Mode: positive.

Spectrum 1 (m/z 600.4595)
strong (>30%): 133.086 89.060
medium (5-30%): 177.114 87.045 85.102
Small ions: 89.060 C4H9O2+, 87.045 C4H7O2+, 85.102 C6H13+. Possible markers: 89.060 (polyethylene glycol unit). Tentative formulas, best first: C32H62N3O7+ 0.19. Eluted at 6.9 min.

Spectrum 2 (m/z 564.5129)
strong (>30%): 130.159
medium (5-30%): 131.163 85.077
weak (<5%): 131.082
Small ions: 130.159 C8H20N+, 85.077 C4H9N2+. Tentative formulas, best first: C34H66N3O3+ 0.10. Eluted at 9.8 min.

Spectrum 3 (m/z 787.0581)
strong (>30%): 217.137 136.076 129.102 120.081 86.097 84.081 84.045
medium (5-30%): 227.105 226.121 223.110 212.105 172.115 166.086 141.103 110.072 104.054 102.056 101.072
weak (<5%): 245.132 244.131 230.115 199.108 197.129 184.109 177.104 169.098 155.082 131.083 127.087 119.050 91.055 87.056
Small ions: 102.056 C4H8NO2+, 101.072 C4H9N2O+, 86.097 C5H12N+, 84.081 C5H10N+, 84.045 C4H6NO+. Possible markers: 86.097 (leucine or isoleucine immonium), 84.081 (lysine or pipecolate immonium), 84.045 (glutamate or glutamine fragment). Eluted at 3.8 min.

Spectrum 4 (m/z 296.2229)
strong (>30%): 186.222 167.070 [C9H11O3+] 149.060 [C9H9O2+] 107.049 [C7H7O+]
medium (5-30%): 279.237 277.220 250.939 232.928 214.256 182.120 [C10H16NO2+] 150.064 135.118 [C10H15+] 133.102 [C10H13+] 133.087 109.102 [C8H13+] 108.054 103.076 [C5H11O2+] 102.128 [C6H16N+] 95.087 [C7H11+] 89.061 85.102 [C6H13+] 81.071 [C6H9+]
weak (<5%): 279.205 247.123 204.935 168.075 151.113 147.103 [C7H15O3+] 121.102 [C9H13+] 113.097 [C7H13O+] 111.118 107.087 97.102 95.050 87.045 83.086
Tentative composition C17H30NO3+. Confidence 0.82. Eluted at 5.8 min.

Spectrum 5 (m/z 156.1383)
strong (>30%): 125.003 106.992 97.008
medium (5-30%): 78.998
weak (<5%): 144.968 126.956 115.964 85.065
Tentative composition C9H18NO+. Possibly formed in the source. Some main peaks are unassigned, so the spectrum may be mixed. Eluted at 3.0 min.

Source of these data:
Sample origin: Homo sapiens
Acquired on: Q Exactive
Preparation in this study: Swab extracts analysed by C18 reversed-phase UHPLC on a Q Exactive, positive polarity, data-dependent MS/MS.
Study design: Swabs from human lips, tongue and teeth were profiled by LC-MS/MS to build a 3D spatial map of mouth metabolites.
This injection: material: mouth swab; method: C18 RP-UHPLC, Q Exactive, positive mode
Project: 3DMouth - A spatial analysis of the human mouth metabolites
Tags: Human, Swab, Mouth, Teeth
